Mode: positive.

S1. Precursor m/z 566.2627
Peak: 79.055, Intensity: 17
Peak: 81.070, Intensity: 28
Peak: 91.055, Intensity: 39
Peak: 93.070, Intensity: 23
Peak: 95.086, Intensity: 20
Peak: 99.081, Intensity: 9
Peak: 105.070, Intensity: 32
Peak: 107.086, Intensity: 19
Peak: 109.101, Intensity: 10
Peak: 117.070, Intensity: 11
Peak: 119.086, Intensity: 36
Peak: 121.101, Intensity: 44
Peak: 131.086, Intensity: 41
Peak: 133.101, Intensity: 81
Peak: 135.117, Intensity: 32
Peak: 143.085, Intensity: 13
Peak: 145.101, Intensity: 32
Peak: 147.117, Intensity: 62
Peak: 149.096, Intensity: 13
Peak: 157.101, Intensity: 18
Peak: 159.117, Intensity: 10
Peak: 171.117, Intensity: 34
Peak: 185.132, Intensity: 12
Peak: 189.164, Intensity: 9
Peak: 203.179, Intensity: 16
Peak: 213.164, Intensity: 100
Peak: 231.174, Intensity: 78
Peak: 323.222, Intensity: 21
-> Tentatively the lipid SQMG 16:4 (C25H40O11S, [M+NH4]+). Confidence 0.56. Retention 517 s.
Peaks:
79.055 = C6H7+
81.070 = C6H9+
91.055 = C7H7+
93.070 = C7H9+
95.086 = C7H11+
99.081 = C6H11O+
105.070 = C8H9+
107.086 = C8H11+
109.101 = C8H13+
117.070 = C9H9+
119.086 = C9H11+
131.086 = C10H11+
135.117 = C10H15+
143.085 = C11H11+
145.101 = C11H13+
147.117 = C11H15+
149.096 = C10H13O+
157.101 = C12H13+
159.117 = C12H15+
171.117 = C13H15+
185.132 = C14H17+
189.164 = C14H21+
203.179 = C15H23+
213.164 = C16H21+
231.174 = C16H23O+
323.222 = C19H31O4+

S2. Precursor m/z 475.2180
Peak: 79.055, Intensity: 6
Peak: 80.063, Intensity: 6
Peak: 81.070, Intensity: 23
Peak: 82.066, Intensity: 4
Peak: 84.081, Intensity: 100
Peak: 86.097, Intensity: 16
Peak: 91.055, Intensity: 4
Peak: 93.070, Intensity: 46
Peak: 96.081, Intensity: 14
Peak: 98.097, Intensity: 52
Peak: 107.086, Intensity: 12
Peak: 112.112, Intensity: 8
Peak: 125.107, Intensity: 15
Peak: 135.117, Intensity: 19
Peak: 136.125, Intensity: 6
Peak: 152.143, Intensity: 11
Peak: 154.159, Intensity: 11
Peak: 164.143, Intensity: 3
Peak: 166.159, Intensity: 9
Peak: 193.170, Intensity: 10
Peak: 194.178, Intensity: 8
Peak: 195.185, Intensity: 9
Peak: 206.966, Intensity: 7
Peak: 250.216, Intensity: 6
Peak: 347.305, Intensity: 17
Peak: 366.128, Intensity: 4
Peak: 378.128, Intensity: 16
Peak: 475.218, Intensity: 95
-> Fragments with one fitting formula: 135.117 C10H15+, 125.107 C7H13N2+, 112.112 C7H14N+, 107.086 C8H11+, 98.097 C6H12N+, 96.081 C6H10N+, 93.070 C7H9+, 86.097 C5H12N+, 84.081 C5H10N+, 81.070 C6H9+, 79.055 C6H7+. Retention 516 s.

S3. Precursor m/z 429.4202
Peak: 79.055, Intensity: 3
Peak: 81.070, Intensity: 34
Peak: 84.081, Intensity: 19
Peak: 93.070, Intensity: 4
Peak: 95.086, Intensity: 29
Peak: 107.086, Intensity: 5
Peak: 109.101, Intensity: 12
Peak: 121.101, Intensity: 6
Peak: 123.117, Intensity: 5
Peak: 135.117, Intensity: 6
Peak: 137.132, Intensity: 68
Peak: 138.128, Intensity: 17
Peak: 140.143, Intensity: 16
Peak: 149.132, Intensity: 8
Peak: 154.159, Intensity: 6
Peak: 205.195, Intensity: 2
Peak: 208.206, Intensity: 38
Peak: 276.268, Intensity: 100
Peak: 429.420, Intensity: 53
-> Ion formula C29H53N2+; adduct and structure open. Confidence 1.00. Retention 518 s.
Peaks:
81.070 = C6H9+
84.081 = C5H10N+
93.070 = C7H9+
95.086 = C7H11+
107.086 = C8H11+
109.101 = C8H13+
123.117 = C9H15+
135.117 = C10H15+
137.132 = C10H17+
138.128 = C9H16N+
140.143 = C9H18N+
149.132 = C11H17+
154.159 = C10H20N+
208.206 = C14H26N+
429.420 = C29H53N2+ precursor

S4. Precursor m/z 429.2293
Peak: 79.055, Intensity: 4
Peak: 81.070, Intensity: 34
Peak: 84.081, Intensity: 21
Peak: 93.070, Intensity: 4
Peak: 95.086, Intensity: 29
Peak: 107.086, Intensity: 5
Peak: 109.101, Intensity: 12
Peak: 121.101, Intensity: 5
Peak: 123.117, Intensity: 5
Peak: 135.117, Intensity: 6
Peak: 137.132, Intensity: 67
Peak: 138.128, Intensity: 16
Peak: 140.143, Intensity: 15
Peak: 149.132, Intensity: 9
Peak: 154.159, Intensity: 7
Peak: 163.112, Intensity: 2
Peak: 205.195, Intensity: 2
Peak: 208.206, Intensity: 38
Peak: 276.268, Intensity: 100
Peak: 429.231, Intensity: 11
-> Fragments with one fitting formula: 149.132 C11H17+, 138.128 C9H16N+, 137.132 C10H17+, 135.117 C10H15+, 109.101 C8H13+, 95.086 C7H11+, 84.081 C5H10N+, 81.070 C6H9+. Retention 518 s.

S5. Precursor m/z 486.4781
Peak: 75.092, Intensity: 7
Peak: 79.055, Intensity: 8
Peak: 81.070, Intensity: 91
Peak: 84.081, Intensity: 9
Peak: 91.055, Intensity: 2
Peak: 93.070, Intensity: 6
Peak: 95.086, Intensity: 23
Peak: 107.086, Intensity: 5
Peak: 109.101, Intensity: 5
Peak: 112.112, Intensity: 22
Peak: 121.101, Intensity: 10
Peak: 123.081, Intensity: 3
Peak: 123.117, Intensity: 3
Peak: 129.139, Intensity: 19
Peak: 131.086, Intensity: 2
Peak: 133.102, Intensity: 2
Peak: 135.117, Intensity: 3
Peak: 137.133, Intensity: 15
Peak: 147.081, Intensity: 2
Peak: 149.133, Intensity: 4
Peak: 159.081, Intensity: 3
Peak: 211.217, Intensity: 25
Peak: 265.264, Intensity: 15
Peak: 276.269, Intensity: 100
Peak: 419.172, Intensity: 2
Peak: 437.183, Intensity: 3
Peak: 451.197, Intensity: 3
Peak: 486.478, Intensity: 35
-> Likely formula C32H59N3 ([M+H]+, ion C32H60N3+). Confidence 0.78. Retention 512 s.
Peaks:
75.092 = C3H11N2+
79.055 = C6H7+
81.070 = C6H9+
84.081 = C5H10N+
93.070 = C7H9+
95.086 = C7H11+
107.086 = C8H11+
109.101 = C8H13+
112.112 = C7H14N+
129.139 = C7H17N2+
137.133 = C10H17+
149.133 = C11H17+
211.217 = C13H27N2+
265.264 = C17H33N2+
276.269 = C19H34N+
486.478 = C32H60N3+ precursor
Possible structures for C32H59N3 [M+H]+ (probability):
0.07 CC(C)=CCCC(C)=CCCC(C)=CCNCCCCNCCCNCC=C(C)CCC=C(C)C (in silico)
0.03 CC(C)=CCCC(C)=CCCC(C)=CCNCCCCN(CC=C(C)CCC=C(C)C)CCCN (in silico)
0.90 other

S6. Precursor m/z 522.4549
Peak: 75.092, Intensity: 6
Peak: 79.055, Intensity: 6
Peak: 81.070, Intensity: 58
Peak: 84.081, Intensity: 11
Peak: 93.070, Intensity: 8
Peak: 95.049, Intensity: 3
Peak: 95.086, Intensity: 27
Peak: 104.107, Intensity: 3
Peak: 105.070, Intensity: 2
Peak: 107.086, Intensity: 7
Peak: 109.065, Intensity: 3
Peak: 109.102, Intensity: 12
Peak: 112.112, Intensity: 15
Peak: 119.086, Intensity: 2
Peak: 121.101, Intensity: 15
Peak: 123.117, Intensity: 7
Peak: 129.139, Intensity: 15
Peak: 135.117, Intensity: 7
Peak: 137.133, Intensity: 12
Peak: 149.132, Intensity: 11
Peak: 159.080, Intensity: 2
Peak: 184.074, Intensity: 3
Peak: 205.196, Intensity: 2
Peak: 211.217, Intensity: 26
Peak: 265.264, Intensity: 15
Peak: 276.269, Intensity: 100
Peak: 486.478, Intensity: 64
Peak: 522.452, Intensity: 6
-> Fragments with one fitting formula: 137.133 C10H17+, 135.117 C10H15+, 129.139 C7H17N2+, 123.117 C9H15+, 112.112 C7H14N+, 109.102 C8H13+, 107.086 C8H11+, 95.086 C7H11+, 93.070 C7H9+, 84.081 C5H10N+, 81.070 C6H9+, 79.055 C6H7+, 75.092 C3H11N2+. Retention 516 s.

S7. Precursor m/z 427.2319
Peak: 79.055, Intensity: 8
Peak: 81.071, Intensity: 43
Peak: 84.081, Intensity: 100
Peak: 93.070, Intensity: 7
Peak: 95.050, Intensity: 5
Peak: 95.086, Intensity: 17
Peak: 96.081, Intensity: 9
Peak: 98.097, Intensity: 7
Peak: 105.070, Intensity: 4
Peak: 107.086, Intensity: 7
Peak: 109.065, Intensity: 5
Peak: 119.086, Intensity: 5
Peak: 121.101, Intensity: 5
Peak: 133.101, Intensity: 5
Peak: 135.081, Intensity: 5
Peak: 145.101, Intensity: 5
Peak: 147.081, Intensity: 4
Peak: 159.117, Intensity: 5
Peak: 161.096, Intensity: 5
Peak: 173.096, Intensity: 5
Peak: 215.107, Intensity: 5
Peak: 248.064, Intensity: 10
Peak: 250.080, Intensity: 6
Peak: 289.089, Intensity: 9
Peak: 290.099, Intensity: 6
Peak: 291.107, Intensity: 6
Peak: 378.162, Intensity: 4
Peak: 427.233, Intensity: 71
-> Fragments with one fitting formula: 173.096 C12H13O+, 107.086 C8H11+, 98.097 C6H12N+, 96.081 C6H10N+, 95.086 C7H11+, 95.050 C6H7O+, 93.070 C7H9+, 84.081 C5H10N+, 81.071 C6H9+, 79.055 C6H7+. Retention 519 s.

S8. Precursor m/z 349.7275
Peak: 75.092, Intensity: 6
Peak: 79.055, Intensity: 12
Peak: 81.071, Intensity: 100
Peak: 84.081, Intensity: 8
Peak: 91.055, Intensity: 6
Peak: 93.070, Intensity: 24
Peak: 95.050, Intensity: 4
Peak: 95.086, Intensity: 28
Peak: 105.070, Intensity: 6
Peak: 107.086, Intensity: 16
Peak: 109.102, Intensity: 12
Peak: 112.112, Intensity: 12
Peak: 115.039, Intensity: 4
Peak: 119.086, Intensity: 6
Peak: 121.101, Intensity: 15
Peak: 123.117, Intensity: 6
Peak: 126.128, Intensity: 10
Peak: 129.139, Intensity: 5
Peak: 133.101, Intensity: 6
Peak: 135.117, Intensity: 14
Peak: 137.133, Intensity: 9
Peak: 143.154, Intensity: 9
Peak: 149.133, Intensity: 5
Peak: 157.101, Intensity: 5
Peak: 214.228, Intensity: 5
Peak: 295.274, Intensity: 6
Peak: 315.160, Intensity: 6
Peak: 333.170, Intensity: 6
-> Fragments with one fitting formula: 149.133 C11H17+, 143.154 C8H19N2+, 137.133 C10H17+, 135.117 C10H15+, 126.128 C8H16N+, 123.117 C9H15+, 119.086 C9H11+, 112.112 C7H14N+, 109.102 C8H13+, 107.086 C8H11+, 105.070 C8H9+, 95.086 C7H11+, 93.070 C7H9+, 91.055 C7H7+, 84.081 C5H10N+, 81.071 C6H9+, 79.055 C6H7+. Retention 511 s.

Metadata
Source given for the study: environmental samples
Mass spectrometer: Q Exactive
Preparation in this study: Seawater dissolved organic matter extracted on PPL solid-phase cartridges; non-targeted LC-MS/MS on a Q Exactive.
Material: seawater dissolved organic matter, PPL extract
Extract: PPL solid-phase extraction
Setting: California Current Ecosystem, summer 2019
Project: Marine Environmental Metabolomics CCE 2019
